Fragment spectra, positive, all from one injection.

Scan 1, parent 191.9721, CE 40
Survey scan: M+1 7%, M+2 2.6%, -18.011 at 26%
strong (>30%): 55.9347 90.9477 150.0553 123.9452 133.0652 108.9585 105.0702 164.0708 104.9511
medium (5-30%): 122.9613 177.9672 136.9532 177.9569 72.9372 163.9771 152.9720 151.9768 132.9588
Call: Reads as inorganic or metal-containing ion. Estimated probability 0.80. Observed at 281 s.

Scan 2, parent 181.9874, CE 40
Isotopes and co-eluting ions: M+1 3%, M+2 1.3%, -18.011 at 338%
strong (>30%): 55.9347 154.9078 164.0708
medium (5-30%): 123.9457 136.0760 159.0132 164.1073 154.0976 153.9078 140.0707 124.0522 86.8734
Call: Reads as inorganic or metal-containing ion. Estimated probability 0.80. Observed at 282 s.

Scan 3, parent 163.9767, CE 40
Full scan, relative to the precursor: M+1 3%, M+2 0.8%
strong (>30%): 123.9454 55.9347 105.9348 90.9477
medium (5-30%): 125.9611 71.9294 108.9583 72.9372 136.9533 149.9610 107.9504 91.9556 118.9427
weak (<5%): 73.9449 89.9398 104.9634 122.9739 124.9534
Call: Reads as inorganic or metal-containing ion. Estimated probability 0.80. Observed at 286 s.

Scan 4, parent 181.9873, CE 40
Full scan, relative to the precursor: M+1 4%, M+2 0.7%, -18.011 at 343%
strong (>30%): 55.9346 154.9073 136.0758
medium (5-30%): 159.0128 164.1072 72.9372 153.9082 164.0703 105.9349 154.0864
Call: Reads as inorganic or metal-containing ion. Estimated probability 0.80. Observed at 286 s.

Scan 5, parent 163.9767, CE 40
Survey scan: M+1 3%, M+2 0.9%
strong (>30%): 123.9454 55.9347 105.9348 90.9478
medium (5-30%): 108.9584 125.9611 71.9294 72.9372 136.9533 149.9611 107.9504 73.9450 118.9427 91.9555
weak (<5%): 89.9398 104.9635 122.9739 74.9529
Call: Reads as inorganic or metal-containing ion. Estimated probability 0.80. Observed at 283 s.

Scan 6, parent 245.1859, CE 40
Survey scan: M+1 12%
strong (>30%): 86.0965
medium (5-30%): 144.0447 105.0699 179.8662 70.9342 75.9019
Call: Assigned ions: 105.0699 C8H9+, 86.0965 C5H12N+. Best ion formula, uncertain: C12H25N2O3+. Likely class: Carboxylic acids and derivatives. Estimated probability 0.84. Observed at 273 s.
Chance of each structure for C12H24N2O3 [M+H]+: Leucylleucine, CC(C)CC(N)C(=O)NC(CC(C)C)C(=O)O (0.30); H-Leu-Ile-OH, CCC(C)C(NC(=O)C(N)CC(C)C)C(=O)O (0.04); H-Ile-Leu-OH, CCC(C)C(N)C(=O)NC(CC(C)C)C(=O)O (0.04); none of these (0.62)

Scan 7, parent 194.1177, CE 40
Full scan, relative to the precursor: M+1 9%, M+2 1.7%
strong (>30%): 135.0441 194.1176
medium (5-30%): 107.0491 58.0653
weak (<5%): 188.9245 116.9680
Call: Fragments: 135.0441 C8H7O2+, 107.0491 C7H7O+, 58.0653 C3H8N+. Tentatively (4-carboxyphenyl)methyl-trimethylazanium, C[N+](C)(C)Cc1ccc(C(=O)O)cc1 (C11H16NO2, [M]+). Estimated probability 0.57. Observed at 271 s.
Chance of each structure for C11H16NO2 [M]+: (4-carboxyphenyl)methyl-trimethylazanium, C[N+](C)(C)Cc1ccc(C(=O)O)cc1 (0.57); (3-carboxyphenyl)methyl-trimethylazanium, C[N+](C)(C)Cc1cccc(C(=O)O)c1 (0.06); none of these (0.37)

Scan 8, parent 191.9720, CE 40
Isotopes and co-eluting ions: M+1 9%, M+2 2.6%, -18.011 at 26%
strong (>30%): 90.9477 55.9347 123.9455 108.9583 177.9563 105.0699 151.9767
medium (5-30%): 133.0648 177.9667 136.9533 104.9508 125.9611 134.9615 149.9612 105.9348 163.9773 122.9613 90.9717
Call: Reads as inorganic or metal-containing ion. Estimated probability 0.80. Observed at 275 s.

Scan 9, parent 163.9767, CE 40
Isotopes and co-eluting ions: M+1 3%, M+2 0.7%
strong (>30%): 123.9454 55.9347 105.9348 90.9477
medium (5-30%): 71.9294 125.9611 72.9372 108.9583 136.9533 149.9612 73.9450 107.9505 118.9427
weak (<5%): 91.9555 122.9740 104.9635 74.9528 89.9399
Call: Reads as inorganic or metal-containing ion. Estimated probability 0.80. Observed at 276 s.

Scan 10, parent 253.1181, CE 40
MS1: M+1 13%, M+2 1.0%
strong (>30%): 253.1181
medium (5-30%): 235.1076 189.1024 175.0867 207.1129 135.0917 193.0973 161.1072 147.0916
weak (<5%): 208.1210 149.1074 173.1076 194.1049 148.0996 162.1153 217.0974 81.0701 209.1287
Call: Tentatively 3-ethyl-2,5-pyrazinedipropanoic acid, CCc1nc(CCC(=O)O)cnc1CCC(=O)O (C12H16N2O4, [M+H]+). Estimated probability 0.55. Observed at 283 s.
Chance of each structure for C12H16N2O4 [M+H]+: 3-ethyl-2,5-pyrazinedipropanoic acid, CCc1nc(CCC(=O)O)cnc1CCC(=O)O (0.55); Cc1nc(CCC(=O)O)c(C)nc1CCC(=O)O (0.11); none of these (0.34)

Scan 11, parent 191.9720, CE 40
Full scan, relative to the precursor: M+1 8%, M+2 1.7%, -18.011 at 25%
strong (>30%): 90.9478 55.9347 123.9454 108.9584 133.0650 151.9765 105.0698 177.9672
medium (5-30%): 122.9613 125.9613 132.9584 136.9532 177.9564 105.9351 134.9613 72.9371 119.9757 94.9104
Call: Reads as inorganic or metal-containing ion. Estimated probability 0.80. Observed at 288 s.

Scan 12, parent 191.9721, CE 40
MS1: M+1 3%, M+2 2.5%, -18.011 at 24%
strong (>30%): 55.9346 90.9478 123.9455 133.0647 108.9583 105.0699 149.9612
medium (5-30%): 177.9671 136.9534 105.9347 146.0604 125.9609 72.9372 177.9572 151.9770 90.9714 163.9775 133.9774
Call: Reads as inorganic or metal-containing ion. Estimated probability 0.80. Observed at 285 s.

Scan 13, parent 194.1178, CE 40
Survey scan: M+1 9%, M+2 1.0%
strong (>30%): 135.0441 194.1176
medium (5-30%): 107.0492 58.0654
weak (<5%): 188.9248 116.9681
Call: Tentatively (4-carboxyphenyl)methyl-trimethylazanium, C[N+](C)(C)Cc1ccc(C(=O)O)cc1 (C11H16NO2, [M]+). Estimated probability 0.58. Observed at 277 s.
Chance of each structure for C11H16NO2 [M]+: (4-carboxyphenyl)methyl-trimethylazanium, C[N+](C)(C)Cc1ccc(C(=O)O)cc1 (0.58); (3-carboxyphenyl)methyl-trimethylazanium, C[N+](C)(C)Cc1cccc(C(=O)O)c1 (0.06); none of these (0.36)

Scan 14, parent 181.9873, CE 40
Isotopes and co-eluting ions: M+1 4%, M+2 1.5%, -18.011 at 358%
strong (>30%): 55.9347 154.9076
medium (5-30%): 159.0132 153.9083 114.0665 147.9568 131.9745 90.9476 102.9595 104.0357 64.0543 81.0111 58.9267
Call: Reads as inorganic or metal-containing ion. Estimated probability 0.80. Observed at 278 s.

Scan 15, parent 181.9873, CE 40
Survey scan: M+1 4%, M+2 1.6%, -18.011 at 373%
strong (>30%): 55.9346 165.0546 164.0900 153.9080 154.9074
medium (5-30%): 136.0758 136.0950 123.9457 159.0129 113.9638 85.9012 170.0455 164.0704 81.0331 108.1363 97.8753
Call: Reads as inorganic or metal-containing ion. This scan alone may not settle the call. Estimated probability 0.78. Observed at 271 s.

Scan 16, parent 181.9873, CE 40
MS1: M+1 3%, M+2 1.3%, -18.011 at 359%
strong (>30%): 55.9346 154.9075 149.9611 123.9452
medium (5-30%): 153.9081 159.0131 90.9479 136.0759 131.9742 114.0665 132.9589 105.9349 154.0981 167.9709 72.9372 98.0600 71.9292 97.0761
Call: Reads as inorganic or metal-containing ion. Estimated probability 0.80. Observed at 275 s.

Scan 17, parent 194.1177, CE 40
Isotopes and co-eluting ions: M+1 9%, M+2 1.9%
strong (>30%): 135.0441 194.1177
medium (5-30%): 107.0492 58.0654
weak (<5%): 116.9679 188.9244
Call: Tentatively (4-carboxyphenyl)methyl-trimethylazanium, C[N+](C)(C)Cc1ccc(C(=O)O)cc1 (C11H16NO2, [M]+). Estimated probability 0.57. Observed at 274 s.
Chance of each structure for C11H16NO2 [M]+: (4-carboxyphenyl)methyl-trimethylazanium, C[N+](C)(C)Cc1ccc(C(=O)O)cc1 (0.57); (3-carboxyphenyl)methyl-trimethylazanium, C[N+](C)(C)Cc1cccc(C(=O)O)c1 (0.06); none of these (0.37)

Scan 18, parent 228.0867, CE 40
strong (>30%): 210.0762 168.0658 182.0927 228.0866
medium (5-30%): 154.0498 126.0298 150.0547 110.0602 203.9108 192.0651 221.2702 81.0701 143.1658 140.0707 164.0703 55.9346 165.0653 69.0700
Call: Main product ions: 210.0762 C10H12NO4+, 168.0658 C8H10NO3+, 154.0498 C7H8NO3+. Best ion formula, uncertain: C10H14NO5+. Estimated probability 0.66. The spectrum may be mixed. Observed at 285 s.

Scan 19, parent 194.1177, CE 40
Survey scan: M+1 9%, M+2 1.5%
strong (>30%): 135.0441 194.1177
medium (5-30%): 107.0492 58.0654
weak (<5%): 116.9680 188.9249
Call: Tentatively (4-carboxyphenyl)methyl-trimethylazanium, C[N+](C)(C)Cc1ccc(C(=O)O)cc1 (C11H16NO2, [M]+). Estimated probability 0.57. Observed at 281 s.
Chance of each structure for C11H16NO2 [M]+: (4-carboxyphenyl)methyl-trimethylazanium, C[N+](C)(C)Cc1ccc(C(=O)O)cc1 (0.57); (3-carboxyphenyl)methyl-trimethylazanium, C[N+](C)(C)Cc1cccc(C(=O)O)c1 (0.06); none of these (0.37)

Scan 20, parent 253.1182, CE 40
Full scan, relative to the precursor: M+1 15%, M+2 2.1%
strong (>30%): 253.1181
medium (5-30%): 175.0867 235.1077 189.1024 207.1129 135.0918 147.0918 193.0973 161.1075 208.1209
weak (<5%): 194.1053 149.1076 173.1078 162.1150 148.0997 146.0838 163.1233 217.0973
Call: Tentatively 3-ethyl-2,5-pyrazinedipropanoic acid, CCc1nc(CCC(=O)O)cnc1CCC(=O)O (C12H16N2O4, [M+H]+). Estimated probability 0.56. Observed at 280 s.
Chance of each structure for C12H16N2O4 [M+H]+: 3-ethyl-2,5-pyrazinedipropanoic acid, CCc1nc(CCC(=O)O)cnc1CCC(=O)O (0.56); Cc1nc(CCC(=O)O)c(C)nc1CCC(=O)O (0.11); none of these (0.33)

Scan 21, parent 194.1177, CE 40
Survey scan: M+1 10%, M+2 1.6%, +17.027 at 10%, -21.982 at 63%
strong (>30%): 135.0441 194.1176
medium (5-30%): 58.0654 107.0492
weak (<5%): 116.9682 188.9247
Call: Tentatively (4-carboxyphenyl)methyl-trimethylazanium, C[N+](C)(C)Cc1ccc(C(=O)O)cc1 (C11H16NO2, [M]+). Estimated probability 0.57. Observed at 288 s.
Chance of each structure for C11H16NO2 [M]+: (4-carboxyphenyl)methyl-trimethylazanium, C[N+](C)(C)Cc1ccc(C(=O)O)cc1 (0.57); (3-carboxyphenyl)methyl-trimethylazanium, C[N+](C)(C)Cc1cccc(C(=O)O)c1 (0.06); none of these (0.37)

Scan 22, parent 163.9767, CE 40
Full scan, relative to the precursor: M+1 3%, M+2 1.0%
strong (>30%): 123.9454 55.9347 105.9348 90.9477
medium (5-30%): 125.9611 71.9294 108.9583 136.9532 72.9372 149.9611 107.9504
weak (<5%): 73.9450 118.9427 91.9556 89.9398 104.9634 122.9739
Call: Reads as inorganic or metal-containing ion. Estimated probability 0.80. Observed at 279 s.

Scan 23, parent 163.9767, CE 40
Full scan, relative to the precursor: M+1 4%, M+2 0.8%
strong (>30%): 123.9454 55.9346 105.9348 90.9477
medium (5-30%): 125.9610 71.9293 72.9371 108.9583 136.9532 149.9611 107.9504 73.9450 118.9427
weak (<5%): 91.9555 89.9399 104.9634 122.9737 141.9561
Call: Reads as inorganic or metal-containing ion. Estimated probability 0.80. Observed at 273 s.

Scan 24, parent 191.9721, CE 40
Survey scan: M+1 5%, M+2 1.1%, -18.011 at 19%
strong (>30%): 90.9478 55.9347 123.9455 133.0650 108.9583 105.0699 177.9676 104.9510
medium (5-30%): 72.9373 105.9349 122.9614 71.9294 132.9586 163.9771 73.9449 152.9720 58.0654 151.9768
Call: Reads as inorganic or metal-containing ion. Estimated probability 0.80. Observed at 278 s.

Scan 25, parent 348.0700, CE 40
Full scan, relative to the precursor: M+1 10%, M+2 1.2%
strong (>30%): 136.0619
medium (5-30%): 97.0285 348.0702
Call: Assigned ions: 136.0619 C5H6N5+, 97.0285 C5H5O2+. Tentatively adenosine 5'-monophosphate, Nc1ncnc2c1ncn2C1OC(COP(=O)(O)O)C(O)C1O or a related isomer (C10H14N5O7P, [M+H]+). Estimated probability 0.62. Observed at 282 s.
Chance of each structure for C10H14N5O7P [M+H]+: adenosine 5'-monophosphate, Nc1ncnc2c1ncn2C1OC(COP(=O)(O)O)C(O)C1O (0.41); 2'-Adenylic acid, Nc1ncnc2c1ncn2C1OC(CO)C(O)C1OP(=O)(O)O (0.15); 7-(5-O-phosphono-ribofuranosyl)-7H-purin-2-amine, N=c1nc2ncn(C3OC(COP(=O)(O)O)C(O)C3O)c2c[nH]1 (0.04); Alpha-adenosine monophosphate, Nc1ncnc2ncn(C3OC(COP(=O)(O)O)C(O)C3O)c12 (0.04); 3'-AMP, Nc1ncnc2c1ncn2C1OC(CO)C(OP(=O)(O)O)C1O (0.04); none of these (0.32)

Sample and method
Organism or sample type: Homo sapiens
MS platform: Thermo Q Exactive HF-X Orbitrap
This injection: treatment: beta-glucan; method: reversed phase C18, positive mode; material: monocytes (cultured cells); chromatography: Reversed phase; ACQUITY UPLC BEH C18 (100 x 2.1mm,1.7um); sample source: Cultured cells
Project: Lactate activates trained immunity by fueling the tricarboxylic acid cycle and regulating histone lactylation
